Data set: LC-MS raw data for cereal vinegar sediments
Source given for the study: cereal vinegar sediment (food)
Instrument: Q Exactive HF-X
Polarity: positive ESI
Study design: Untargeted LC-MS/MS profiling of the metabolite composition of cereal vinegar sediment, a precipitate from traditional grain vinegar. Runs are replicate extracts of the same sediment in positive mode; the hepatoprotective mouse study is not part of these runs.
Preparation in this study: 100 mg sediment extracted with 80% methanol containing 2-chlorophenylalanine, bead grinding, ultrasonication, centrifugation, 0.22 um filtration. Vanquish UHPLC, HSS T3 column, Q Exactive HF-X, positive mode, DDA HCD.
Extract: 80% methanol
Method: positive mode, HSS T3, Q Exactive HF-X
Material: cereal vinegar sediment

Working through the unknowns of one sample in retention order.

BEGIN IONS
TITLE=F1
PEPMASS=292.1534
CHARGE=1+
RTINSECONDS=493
81.0342 24
94.0294 149 C5H4NO+
135.0809 42 C9H11O+
158.0967 25
163.0756 999 C10H11O2+
164.0801 40
176.0712 37
181.0861 35
186.0554 350
186.0918 126 C12H12NO+
213.0788 38
214.0867 280 C13H12NO2+
228.1022 47 C14H14NO2+
232.0965 26
256.0970 451
257.1010 34
274.1040 34
292.1541 29 C16H22NO4+ (precursor)
END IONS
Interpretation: Best ion formula, uncertain: C16H22NO4+.

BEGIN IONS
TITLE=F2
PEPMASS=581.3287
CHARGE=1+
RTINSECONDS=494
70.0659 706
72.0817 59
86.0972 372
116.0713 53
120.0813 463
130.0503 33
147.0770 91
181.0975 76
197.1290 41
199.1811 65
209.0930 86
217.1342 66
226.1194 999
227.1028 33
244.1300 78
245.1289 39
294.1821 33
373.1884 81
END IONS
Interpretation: Ranked ion formulas (unconfirmed): C27H45N6O8+ 0.30. By mass alone: 147.0770 C5H11N2O3+, 120.0813 C8H10N+, 116.0713 C5H10NO2+, 86.0972 C5H12N+, 72.0817 C4H10N+, 70.0659 C4H8N+. Possible markers: 120.0813 (phenylalanine immonium), 86.0972 (leucine or isoleucine immonium), 70.0659 (proline immonium).

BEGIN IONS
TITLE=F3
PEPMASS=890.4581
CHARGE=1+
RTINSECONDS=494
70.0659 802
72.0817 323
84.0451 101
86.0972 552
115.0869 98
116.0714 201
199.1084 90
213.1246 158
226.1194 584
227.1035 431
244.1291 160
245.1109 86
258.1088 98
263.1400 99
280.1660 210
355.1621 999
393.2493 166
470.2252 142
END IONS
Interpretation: By mass alone: 116.0714 C5H10NO2+, 115.0869 C5H11N2O+, 86.0972 C5H12N+, 84.0451 C4H6NO+, 72.0817 C4H10N+, 70.0659 C4H8N+. Possible markers: 86.0972 (leucine or isoleucine immonium), 70.0659 (proline immonium).

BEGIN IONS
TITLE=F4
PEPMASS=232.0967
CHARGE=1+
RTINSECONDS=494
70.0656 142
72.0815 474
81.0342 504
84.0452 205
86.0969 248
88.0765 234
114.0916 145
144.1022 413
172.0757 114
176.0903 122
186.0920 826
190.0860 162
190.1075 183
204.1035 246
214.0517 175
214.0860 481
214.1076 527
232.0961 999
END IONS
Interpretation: Ion formula C13H14NO3+; adduct and structure open.

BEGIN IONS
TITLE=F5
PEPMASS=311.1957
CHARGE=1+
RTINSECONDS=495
70.0660 189 C4H8N+
72.0816 113 C4H10N+
81.0342 999 C5H5O+
86.0973 206 C5H12N+
116.0714 107 C5H10NO2+
120.0449 88 C7H6NO+
152.1072 228 C9H14NO+
154.0867 284 C8H12NO2+
165.1028 317 C9H13N2O+
198.0765 114 C9H12NO4+
215.1184 168 C13H15N2O+
225.1242 265 C11H17N2O3+
233.1293 459 C13H17N2O2+
251.1397 911 C13H19N2O3+
265.1559 247 C14H21N2O3+
269.1514 116 C13H21N2O4+
293.1576 166
311.1996 318 C16H27N2O4+ (precursor)
END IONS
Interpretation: Best ion formula, uncertain: C16H27N2O4+. This spectrum alone may not be enough to confirm it.

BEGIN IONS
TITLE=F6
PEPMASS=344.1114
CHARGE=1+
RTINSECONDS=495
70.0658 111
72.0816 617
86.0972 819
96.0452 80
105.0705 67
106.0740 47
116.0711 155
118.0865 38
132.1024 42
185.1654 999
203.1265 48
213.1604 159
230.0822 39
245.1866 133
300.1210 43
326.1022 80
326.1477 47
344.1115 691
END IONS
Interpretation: By mass alone: 116.0711 C5H10NO2+, 105.0705 C8H9+, 96.0452 C5H6NO+, 86.0972 C5H12N+, 72.0816 C4H10N+, 70.0658 C4H8N+. Possible markers: 86.0972 (leucine or isoleucine immonium).

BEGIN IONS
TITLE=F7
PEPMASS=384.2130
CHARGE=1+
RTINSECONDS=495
70.0659 329 C4H8N+
72.0815 103 C4H10N+
81.0344 57 C5H5O+
84.0451 249 C4H6NO+
86.0972 390 C5H12N+
102.0555 79 C4H8NO2+
116.0713 78 C5H10NO2+
120.0813 738 C8H10N+
121.0845 61
144.1026 99 C7H14NO2+
154.0867 836 C8H12NO2+
199.1088 55 C9H15N2O3+
209.1299 53 C11H17N2O2+
263.1403 46 C14H19N2O3+
267.1707 999 C14H23N2O3+
310.1055 84
338.1571 57
366.1423 58
END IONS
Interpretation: Best ion formula, uncertain: C18H30N3O6+.

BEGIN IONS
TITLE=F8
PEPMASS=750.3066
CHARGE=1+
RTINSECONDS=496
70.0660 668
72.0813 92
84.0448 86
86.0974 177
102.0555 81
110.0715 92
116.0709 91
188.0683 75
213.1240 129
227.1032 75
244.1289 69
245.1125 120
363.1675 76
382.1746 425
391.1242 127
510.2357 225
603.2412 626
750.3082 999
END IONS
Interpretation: Ranked ion formulas (unconfirmed): C27H52N5O17S+ 0.10. By mass alone: 116.0709 C5H10NO2+, 110.0715 C5H8N3+, 102.0555 C4H8NO2+, 86.0974 C5H12N+, 84.0448 C4H6NO+, 72.0813 C4H10N+, 70.0660 C4H8N+. Possible markers: 86.0974 (leucine or isoleucine immonium), 70.0660 (proline immonium).

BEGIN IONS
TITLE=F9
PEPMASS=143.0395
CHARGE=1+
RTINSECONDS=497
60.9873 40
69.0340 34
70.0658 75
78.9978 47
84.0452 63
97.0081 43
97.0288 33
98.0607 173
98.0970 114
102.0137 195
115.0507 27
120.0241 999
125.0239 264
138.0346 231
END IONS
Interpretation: By mass alone: 98.0607 C5H8NO+, 84.0452 C4H6NO+, 70.0658 C4H8N+.

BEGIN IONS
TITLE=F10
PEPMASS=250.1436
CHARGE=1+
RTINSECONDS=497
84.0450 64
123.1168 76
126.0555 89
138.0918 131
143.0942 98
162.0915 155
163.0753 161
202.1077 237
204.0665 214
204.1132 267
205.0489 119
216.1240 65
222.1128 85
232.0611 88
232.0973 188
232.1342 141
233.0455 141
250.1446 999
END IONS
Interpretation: Best ion formula, uncertain: C14H20NO3+.

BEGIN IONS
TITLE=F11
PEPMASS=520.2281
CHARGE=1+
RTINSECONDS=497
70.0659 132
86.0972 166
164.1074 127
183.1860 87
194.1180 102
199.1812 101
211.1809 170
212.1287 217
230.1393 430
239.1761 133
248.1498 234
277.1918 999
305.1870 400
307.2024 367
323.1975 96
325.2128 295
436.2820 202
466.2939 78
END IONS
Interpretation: Ranked ion formulas (unconfirmed): C25H34N3O9+ 0.31. By mass alone: 164.1074 C10H14NO+, 86.0972 C5H12N+, 70.0659 C4H8N+. Possible markers: 86.0972 (leucine or isoleucine immonium).

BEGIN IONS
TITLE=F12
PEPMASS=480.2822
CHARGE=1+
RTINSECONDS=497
70.0659 425 C4H8N+
72.0817 140 C4H10N+
81.0341 69 C5H5O+
84.0451 80 C4H6NO+
84.0815 54 C5H10N+
86.0972 651 C5H12N+
110.0718 361 C5H8N3+
111.0445 51 C6H7O2+
116.0709 134 C5H10NO2+
120.0812 88 C8H10N+
156.0773 999 C6H10N3O2+
184.1339 214 C10H18NO2+
212.1291 253 C11H18NO3+
251.1506 100
269.1613 287 C12H21N4O3+
396.2017 205 C18H28N4O6+•
408.2001 52
462.1902 52
END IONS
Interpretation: Best ion formula, uncertain: C23H38N5O6+.

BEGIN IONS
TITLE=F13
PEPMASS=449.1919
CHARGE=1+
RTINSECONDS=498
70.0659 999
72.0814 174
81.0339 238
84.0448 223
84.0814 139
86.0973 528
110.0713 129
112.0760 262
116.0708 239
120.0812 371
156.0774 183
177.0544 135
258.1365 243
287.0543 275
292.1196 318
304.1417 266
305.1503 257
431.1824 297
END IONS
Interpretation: By mass alone: 156.0774 C6H10N3O2+, 120.0812 C8H10N+, 116.0708 C5H10NO2+, 112.0760 C6H10NO+, 110.0713 C5H8N3+, 86.0973 C5H12N+, 84.0814 C5H10N+, 84.0448 C4H6NO+, 81.0339 C5H5O+, 72.0814 C4H10N+, 70.0659 C4H8N+. Possible markers: 120.0812 (phenylalanine immonium), 86.0973 (leucine or isoleucine immonium), 84.0448 (glutamate or glutamine fragment).

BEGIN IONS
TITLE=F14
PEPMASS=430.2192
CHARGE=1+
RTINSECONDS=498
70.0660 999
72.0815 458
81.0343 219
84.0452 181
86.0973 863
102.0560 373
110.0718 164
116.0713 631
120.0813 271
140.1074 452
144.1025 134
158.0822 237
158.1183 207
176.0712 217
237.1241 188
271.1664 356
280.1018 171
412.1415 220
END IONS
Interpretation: By mass alone: 158.1183 C8H16NO2+, 158.0822 C7H12NO3+, 144.1025 C7H14NO2+, 140.1074 C8H14NO+, 120.0813 C8H10N+, 116.0713 C5H10NO2+, 110.0718 C5H8N3+, 102.0560 C4H8NO2+, 86.0973 C5H12N+, 84.0452 C4H6NO+, 81.0343 C5H5O+, 72.0815 C4H10N+, 70.0660 C4H8N+. Possible markers: 120.0813 (phenylalanine immonium), 110.0718 (histidine immonium), 86.0973 (leucine or isoleucine immonium).

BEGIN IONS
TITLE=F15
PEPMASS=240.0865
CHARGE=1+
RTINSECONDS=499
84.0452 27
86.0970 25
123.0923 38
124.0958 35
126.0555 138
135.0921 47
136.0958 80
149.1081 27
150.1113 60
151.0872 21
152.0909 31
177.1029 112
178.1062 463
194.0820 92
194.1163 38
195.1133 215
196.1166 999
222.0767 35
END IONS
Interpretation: Best ion formula, uncertain: C11H14NO5+. Some main peaks are unassigned, so the spectrum may be mixed.

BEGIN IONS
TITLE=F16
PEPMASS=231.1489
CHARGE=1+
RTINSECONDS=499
70.0659 65 C4H8N+
72.0816 240 C4H10N+
81.0342 347 C5H5O+
84.0453 64 C4H6NO+
86.0972 120 C5H12N+
111.0442 25
120.0811 39 C8H10N+
144.0818 32 C10H10N+
144.1017 26
149.1078 32 C9H13N2+
158.0966 25 C11H12N+
183.1144 31
186.0923 78 C12H12NO+
203.0693 29
204.1025 188
214.0862 29
214.1081 52
231.1492 999 C14H19N2O+ (precursor)
END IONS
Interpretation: Best ion formula, uncertain: C14H19N2O+.

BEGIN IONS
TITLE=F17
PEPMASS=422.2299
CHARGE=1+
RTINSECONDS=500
60.0453 58 C2H6NO+
70.0659 298 C4H8N+
72.0816 78 C4H10N+
86.0972 999 C5H12N+
110.0718 372 C5H8N3+
116.0711 57 C5H10NO2+
130.0866 378 C6H12NO2+
132.1026 73 C6H14NO2+
138.0667 63 C6H8N3O+
219.1352 67 C9H19N2O4+
223.1559 70 C10H23O5+
229.1556 91 C11H21N2O3+
251.1511 85
279.1721 82 C15H23N2O3+
301.1299 105
398.1846 196
399.1871 44
422.2275 283 C21H32N3O6+ (precursor)
END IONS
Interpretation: Ion C21H32N3O6+, likely [M+H]+ of C21H31N3O6; structure open.

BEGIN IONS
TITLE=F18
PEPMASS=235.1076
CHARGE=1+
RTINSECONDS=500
60.0451 123 C2H6NO+
120.0813 519 C8H10N+
131.0494 104 C9H7O+
162.0919 127 C10H12NO+
164.0710 98 C9H10NO2+
175.0392 329 C10H7O3+
176.0705 120 C10H10NO2+
189.0551 150 C11H9O3+
189.1062 108
190.0867 202 C11H12NO2+
191.0702 189 C11H11O3+
194.0810 98
207.1136 370 C11H15N2O2+
217.0501 221
217.0990 258 C12H13N2O2+
218.0832 149
218.1182 999
235.1091 836 C12H15N2O3+ (precursor)
END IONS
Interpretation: Ion C12H15N2O3+, likely [M+H]+ of C12H14N2O3; structure open.
Possible structures (probability): CYCLO(-PHE-SER), O=C1NC(Cc2ccccc2)C(=O)NC1CO as [M+H]+ (7%); Ser-phe, NC(CO)C(=O)NC(Cc1ccccc1)C(=O)O as [M+H-H2O]+ (3%); not listed (90%)

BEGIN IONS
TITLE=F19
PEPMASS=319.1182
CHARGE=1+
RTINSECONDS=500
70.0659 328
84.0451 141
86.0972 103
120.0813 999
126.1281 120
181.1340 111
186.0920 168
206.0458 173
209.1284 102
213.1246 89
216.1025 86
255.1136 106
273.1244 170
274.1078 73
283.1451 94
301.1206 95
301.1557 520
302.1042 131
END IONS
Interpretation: By mass alone: 126.1281 C8H16N+, 120.0813 C8H10N+, 86.0972 C5H12N+, 84.0451 C4H6NO+, 70.0659 C4H8N+. Possible markers: 120.0813 (phenylalanine immonium), 70.0659 (proline immonium).

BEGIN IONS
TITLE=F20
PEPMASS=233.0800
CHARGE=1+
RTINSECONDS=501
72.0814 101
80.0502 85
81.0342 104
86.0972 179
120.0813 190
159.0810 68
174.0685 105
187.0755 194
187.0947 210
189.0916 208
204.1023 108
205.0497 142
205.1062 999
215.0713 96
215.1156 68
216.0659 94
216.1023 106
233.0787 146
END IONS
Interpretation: Neutral losses: C2H4 to 205.0497, CO2 to 189.0916, CH2O2 to 187.0755. By mass alone: 86.0972 C5H12N+, 81.0342 C5H5O+, 80.0502 C5H6N+, 72.0814 C4H10N+. Possible markers: 86.0972 (leucine or isoleucine immonium).

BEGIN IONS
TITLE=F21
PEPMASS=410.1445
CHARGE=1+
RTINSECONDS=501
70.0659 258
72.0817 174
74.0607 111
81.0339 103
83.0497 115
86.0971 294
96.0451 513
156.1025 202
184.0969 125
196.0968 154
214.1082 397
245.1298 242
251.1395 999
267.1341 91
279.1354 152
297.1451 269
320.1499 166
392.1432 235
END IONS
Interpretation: By mass alone: 156.1025 C8H14NO2+, 96.0451 C5H6NO+, 86.0971 C5H12N+, 83.0497 C5H7O+, 81.0339 C5H5O+, 74.0607 C3H8NO+, 70.0659 C4H8N+. Possible markers: 86.0971 (leucine or isoleucine immonium), 70.0659 (proline immonium).

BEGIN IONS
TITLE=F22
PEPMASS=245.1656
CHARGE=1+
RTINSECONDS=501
70.0659 999 C4H8N+
86.0972 30
98.0607 36
120.0812 463 C8H10N+
131.0494 22
154.0741 106
160.0759 21
172.1127 39
217.1342 237 C13H17N2O+
245.1638 53 C15H21N2O+ (precursor)
END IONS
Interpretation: Ion C15H21N2O+, likely [M+H]+ of C15H20N2O; structure open.

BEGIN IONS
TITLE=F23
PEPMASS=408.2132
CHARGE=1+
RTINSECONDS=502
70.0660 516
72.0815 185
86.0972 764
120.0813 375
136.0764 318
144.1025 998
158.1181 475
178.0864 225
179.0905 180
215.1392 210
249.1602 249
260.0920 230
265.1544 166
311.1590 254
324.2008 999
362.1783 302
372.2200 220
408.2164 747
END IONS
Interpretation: By mass alone: 158.1181 C8H16NO2+, 144.1025 C7H14NO2+, 136.0764 C8H10NO+, 120.0813 C8H10N+, 86.0972 C5H12N+, 72.0815 C4H10N+, 70.0660 C4H8N+. Possible markers: 136.0764 (tyrosine immonium), 120.0813 (phenylalanine immonium), 86.0972 (leucine or isoleucine immonium).

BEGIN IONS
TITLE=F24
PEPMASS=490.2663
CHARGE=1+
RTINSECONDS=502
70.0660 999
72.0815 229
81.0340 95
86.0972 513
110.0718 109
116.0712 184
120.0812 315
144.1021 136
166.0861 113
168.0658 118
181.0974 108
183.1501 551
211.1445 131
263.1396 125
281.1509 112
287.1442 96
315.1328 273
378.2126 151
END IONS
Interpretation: By mass alone: 120.0812 C8H10N+, 116.0712 C5H10NO2+, 110.0718 C5H8N3+, 86.0972 C5H12N+, 81.0340 C5H5O+, 72.0815 C4H10N+, 70.0660 C4H8N+. Possible markers: 120.0812 (phenylalanine immonium), 86.0972 (leucine or isoleucine immonium), 70.0660 (proline immonium).

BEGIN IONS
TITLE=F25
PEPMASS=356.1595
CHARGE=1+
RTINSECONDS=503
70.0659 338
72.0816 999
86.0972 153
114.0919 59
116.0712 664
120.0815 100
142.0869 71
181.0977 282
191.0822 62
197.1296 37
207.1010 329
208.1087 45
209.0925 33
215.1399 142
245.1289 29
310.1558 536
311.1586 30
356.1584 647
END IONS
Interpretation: Ranked ion formulas (unconfirmed): C19H22N3O4+ 0.54. Top candidate: [M+H]+ of C19H21N3O4. If C19H22N3O4+: assigned ions: 310.1558 C18H20N3O2+, 208.1087 C10H14N3O2+, 191.0822 C10H11N2O2+, 181.0977 C9H13N2O2+, 142.0869 C7H12NO2+, 120.0815 C8H10N+, 116.0712 C5H10NO2+, 114.0919 C6H12NO+, 86.0972 C5H12N+, 72.0816 C4H10N+, 70.0659 C4H8N+. Neutral losses: CH2O2 to 310.1558.
